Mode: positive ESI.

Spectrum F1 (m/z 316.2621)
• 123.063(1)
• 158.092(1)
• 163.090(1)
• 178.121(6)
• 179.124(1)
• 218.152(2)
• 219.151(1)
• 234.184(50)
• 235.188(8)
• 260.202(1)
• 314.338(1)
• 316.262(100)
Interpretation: Tentative formulas, best first: C21H34NO+ (score 0.79, explains 49%). Assuming C21H34NO+: fragments: 234.184 C15H24NO+, 218.152 C14H20NO+. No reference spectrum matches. RT 8.6 min.

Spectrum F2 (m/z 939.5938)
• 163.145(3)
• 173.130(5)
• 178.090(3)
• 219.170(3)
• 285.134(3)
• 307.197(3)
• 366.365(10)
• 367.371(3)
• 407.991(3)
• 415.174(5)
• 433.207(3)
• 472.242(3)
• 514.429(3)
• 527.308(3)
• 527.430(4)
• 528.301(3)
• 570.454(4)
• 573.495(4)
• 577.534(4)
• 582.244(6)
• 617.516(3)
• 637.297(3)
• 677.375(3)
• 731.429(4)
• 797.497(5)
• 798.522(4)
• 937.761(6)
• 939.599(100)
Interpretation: Ion formula probably C56H84NaO10+. Another ion of the same compound would help confirm this. (p = 0.77). RT 8.8 min.
Peaks: 219.170: C13H24NaO+ | 285.134: C14H21O6+ | 527.308: C33H44NaO4+ | 939.599: C56H84NaO10+ precursor

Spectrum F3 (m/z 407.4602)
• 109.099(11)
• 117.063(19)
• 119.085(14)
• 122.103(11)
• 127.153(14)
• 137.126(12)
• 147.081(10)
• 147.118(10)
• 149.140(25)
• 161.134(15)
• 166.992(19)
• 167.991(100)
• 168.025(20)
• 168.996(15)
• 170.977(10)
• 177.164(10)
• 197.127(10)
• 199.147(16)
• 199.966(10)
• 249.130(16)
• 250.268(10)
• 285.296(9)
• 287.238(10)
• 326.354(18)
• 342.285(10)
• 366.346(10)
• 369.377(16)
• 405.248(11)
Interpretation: By mass alone: 149.140 C5H17N4O+, 119.085 C9H11+. No confident formula. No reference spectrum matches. RT 9.0 min.

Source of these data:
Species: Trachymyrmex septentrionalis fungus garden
MS platform: maXis
Preparation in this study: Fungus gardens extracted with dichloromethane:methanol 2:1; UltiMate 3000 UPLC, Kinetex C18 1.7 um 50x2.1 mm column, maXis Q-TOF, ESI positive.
Material: fungus garden
Latitude and longitude as deposited: 33.08 N, 81.77 W
Method: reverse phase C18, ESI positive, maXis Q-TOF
Extract: dichloromethane-methanol 2:1
Dataset: IIN - Fungus-growing T. septentrionalis Gardens Extracts LC-MS/MS
